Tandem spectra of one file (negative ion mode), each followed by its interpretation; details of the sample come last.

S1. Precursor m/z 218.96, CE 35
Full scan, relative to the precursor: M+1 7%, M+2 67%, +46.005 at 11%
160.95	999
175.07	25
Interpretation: Best ion formula, uncertain: C8H5Cl2O3-. A better scan would help confirm this. Eluted at 505 s.

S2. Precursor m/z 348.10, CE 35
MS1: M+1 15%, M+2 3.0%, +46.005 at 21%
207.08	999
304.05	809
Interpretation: Tentatively Ampicillin, CC1(C)SC2C(NC(=O)C(N)c3ccccc3)C(=O)N2C1C(=O)O or a related isomer (C16H19N3O4S, [M-H]-). A better scan would help confirm this. Estimated probability 0.68. Eluted at 505 s.
Structure candidates for C16H19N3O4S [M-H]-, most likely first: Ampicillin, CC1(C)SC2C(NC(=O)C(N)c3ccccc3)C(=O)N2C1C(=O)O, p=68%; Penicillin T, CC1(C)SC2C(NC(=O)Cc3ccc(N)cc3)C(=O)N2C1C(=O)O, p=3%; other, p=29%

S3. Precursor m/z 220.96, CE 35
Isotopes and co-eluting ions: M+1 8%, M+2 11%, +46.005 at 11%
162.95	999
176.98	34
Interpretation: Ion formula C8H5Cl2O3-; adduct and structure open. The selected precursor is its M+2 isotope peak. Eluted at 505 s.

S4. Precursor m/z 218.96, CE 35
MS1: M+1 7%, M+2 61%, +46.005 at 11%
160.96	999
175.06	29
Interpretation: [M-H]- of C8H6Cl2O3, probably 2,4-Dichlorophenoxyacetic acid, O=C(O)COc1ccc(Cl)cc1Cl. Eluted at 507 s.

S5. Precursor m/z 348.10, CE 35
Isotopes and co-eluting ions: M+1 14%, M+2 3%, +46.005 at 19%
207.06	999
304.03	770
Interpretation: Tentatively Ampicillin, CC1(C)SC2C(NC(=O)C(N)c3ccccc3)C(=O)N2C1C(=O)O or a related isomer (C16H19N3O4S, [M-H]-). A better scan would help confirm this. Estimated probability 0.68. Eluted at 507 s.
Structure candidates for C16H19N3O4S [M-H]-, most likely first: Ampicillin, CC1(C)SC2C(NC(=O)C(N)c3ccccc3)C(=O)N2C1C(=O)O, p=68%; Penicillin T, CC1(C)SC2C(NC(=O)Cc3ccc(N)cc3)C(=O)N2C1C(=O)O, p=3%; other, p=29%

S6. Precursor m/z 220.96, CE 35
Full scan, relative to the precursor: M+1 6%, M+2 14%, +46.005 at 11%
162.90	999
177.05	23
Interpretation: Ion formula C8H5Cl2O3-; adduct and structure open. The selected precursor is its M+2 isotope peak. Eluted at 507 s.

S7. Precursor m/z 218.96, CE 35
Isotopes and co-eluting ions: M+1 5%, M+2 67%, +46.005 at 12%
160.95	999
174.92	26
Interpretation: Ion formula C8H5Cl2O3-; adduct and structure open. A better scan would help confirm this. Eluted at 508 s.

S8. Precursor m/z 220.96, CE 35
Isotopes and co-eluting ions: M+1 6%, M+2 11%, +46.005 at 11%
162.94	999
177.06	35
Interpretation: Best ion formula, uncertain: C8H5Cl2O3-. The selected precursor is its M+2 isotope peak. Eluted at 509 s.

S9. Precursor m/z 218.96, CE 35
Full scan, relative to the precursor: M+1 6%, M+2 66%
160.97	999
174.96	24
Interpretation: Best ion formula, uncertain: C8H5Cl2O3-. A better scan would help confirm this. Eluted at 510 s.

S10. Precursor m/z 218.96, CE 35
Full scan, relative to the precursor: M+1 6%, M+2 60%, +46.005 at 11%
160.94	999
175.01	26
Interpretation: Ion formula C8H5Cl2O3-; adduct and structure open. A better scan would help confirm this. Eluted at 511 s.

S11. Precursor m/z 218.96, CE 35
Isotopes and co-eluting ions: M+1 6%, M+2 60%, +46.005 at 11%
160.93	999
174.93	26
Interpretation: Ion formula C8H5Cl2O3-; adduct and structure open. A better scan would help confirm this. Eluted at 514 s.

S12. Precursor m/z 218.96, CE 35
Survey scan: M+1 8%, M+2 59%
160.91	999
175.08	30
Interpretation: Ion formula C8H5Cl2O3-; adduct and structure open. A better scan would help confirm this. Eluted at 515 s.

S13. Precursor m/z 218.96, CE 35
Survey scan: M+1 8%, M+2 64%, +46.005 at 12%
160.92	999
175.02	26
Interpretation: Best ion formula, uncertain: C8H5Cl2O3-. A better scan would help confirm this. Eluted at 517 s.

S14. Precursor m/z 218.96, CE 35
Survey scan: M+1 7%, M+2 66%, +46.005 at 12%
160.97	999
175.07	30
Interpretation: Best ion formula, uncertain: C8H5Cl2O3-. A better scan would help confirm this. Eluted at 519 s.

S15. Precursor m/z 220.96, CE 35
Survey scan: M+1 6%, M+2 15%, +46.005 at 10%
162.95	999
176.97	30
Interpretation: Best ion formula, uncertain: C8H5Cl2O3-. The selected precursor is its M+2 isotope peak. Eluted at 519 s.

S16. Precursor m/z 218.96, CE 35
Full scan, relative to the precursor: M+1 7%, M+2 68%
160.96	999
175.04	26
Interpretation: Tentatively 2,4-Dichlorophenoxyacetic acid, O=C(O)COc1ccc(Cl)cc1Cl or a related isomer (C8H6Cl2O3, [M-H]-). Estimated probability 0.66. Eluted at 521 s.
Structure candidates for C8H6Cl2O3 [M-H]-, most likely first: 2,4-Dichlorophenoxyacetic acid, O=C(O)COc1ccc(Cl)cc1Cl, p=28%; other, p=72%

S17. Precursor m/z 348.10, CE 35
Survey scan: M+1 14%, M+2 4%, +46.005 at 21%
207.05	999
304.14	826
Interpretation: Tentatively Ampicillin, CC1(C)SC2C(NC(=O)C(N)c3ccccc3)C(=O)N2C1C(=O)O or a related isomer (C16H19N3O4S, [M-H]-). A better scan would help confirm this. Estimated probability 0.56. Eluted at 521 s.
Structure candidates for C16H19N3O4S [M-H]-, most likely first: Ampicillin, CC1(C)SC2C(NC(=O)C(N)c3ccccc3)C(=O)N2C1C(=O)O, p=56%; CC1(C)SC2CN(NC(=O)Cc3ccccc3)C(=O)N2C1C(=O)O, p=6%; Penicillin T, CC1(C)SC2C(NC(=O)Cc3ccc(N)cc3)C(=O)N2C1C(=O)O, p=6%; cephradine, CC1=C(C(=O)O)N2C(=O)C(NC(=O)C(N)C3=CCC=CC3)C2SC1, p=4%; other, p=28%

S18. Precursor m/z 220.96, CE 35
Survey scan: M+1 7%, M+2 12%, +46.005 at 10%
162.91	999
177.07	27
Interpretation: Ion formula C8H5Cl2O3-; adduct and structure open. The selected precursor is its M+2 isotope peak. Eluted at 521 s.

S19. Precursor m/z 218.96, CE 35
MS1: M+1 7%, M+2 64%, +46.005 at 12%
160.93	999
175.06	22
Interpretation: Best ion formula, uncertain: C8H5Cl2O3-. Eluted at 522 s.

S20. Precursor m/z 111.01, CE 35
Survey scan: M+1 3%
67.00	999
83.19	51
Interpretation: Best ion formula, uncertain: C5H3O3-. A better scan would help confirm this. Eluted at 522 s.

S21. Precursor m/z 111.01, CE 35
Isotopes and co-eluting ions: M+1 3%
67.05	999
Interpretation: Best ion formula, uncertain: C5H3O3-. May be an in-source fragment. Eluted at 524 s.

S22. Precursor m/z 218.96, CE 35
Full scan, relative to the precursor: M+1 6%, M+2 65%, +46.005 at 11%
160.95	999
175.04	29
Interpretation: Best ion formula, uncertain: C8H5Cl2O3-. Eluted at 524 s.

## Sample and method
Listed for the study as a whole: Jatropha curcas, blank sample
MS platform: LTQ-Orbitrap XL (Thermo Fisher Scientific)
Run details: isolate: KDRI2022_SE15_JC0004; organism: Jatropha curcas; dev stage: stage 4; tissue: fruit
Data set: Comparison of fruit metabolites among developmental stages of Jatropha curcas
